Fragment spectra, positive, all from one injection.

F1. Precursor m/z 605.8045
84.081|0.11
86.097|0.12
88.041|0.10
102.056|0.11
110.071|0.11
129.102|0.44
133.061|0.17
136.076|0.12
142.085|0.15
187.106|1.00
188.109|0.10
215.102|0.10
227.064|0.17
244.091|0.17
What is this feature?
Small ions: 136.076 C8H10NO+, 102.056 C4H8NO2+, 86.097 C5H12N+, 84.081 C5H10N+. Formula: undetermined. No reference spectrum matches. Retention 3.3 min.

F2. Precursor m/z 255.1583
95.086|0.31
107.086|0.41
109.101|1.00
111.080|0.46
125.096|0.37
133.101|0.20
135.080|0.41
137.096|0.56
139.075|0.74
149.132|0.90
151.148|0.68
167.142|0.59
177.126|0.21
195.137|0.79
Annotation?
Best ion formula, uncertain: C12H24NaO4+. Retention 5.0 min.
Peaks:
- 177.126 C12H17O+ (H7NaO3 lost)
- 167.142 C11H19O+ (CH5NaO3 lost)
- 151.148 C11H19+
- 149.132 C11H17+
- 139.075 C8H11O2+
- 137.096 C9H13O+
- 135.080 C9H11O+
- 133.101 C10H13+
- 125.096 C8H13O+
- 111.080 C7H11O+
- 109.101 C8H13+
- 107.086 C8H11+
- 95.086 C7H11+

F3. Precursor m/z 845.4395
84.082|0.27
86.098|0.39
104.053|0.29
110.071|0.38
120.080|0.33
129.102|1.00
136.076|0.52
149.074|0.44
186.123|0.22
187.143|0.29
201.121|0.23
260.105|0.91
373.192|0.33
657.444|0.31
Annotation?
Small ions: 120.080 C8H10N+, 110.071 C5H8N3+, 84.082 C5H10N+. Formula: undetermined. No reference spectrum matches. Retention 4.0 min.

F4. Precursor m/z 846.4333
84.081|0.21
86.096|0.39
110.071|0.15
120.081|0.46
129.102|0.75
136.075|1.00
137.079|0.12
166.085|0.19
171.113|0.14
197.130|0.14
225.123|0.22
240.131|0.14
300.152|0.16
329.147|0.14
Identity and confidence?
Small ions: 120.081 C8H10N+, 110.071 C5H8N3+, 86.096 C5H12N+, 84.081 C5H10N+. Formula: undetermined. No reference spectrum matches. Retention 3.8 min.

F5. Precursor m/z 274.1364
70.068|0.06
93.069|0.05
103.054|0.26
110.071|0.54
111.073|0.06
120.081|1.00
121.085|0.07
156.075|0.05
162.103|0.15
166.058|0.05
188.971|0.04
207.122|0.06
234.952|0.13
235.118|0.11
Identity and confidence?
Small ions: 120.081 C8H10N+, 103.054 C8H7+, 93.069 C7H9+. Formula candidates: C15H20N3S+, score 0.11. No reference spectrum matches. Retention 3.3 min.

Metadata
Organism or sample type: Mus musculus
Instrument: impact
Preparation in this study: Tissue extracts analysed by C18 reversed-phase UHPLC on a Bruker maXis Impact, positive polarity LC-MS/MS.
Material: vagina
Method: C18 RP-UHPLC positive maXis Impact
MassIVE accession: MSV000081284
